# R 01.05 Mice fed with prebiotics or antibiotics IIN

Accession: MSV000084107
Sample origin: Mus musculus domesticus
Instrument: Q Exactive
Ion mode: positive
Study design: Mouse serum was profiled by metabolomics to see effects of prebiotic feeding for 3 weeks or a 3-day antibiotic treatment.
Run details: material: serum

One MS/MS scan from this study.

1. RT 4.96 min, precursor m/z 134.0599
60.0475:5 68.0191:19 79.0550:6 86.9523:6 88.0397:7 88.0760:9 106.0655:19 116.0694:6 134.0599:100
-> C8H8NO+; most likely C8H7NO as [M+H]+. No structure assigned.
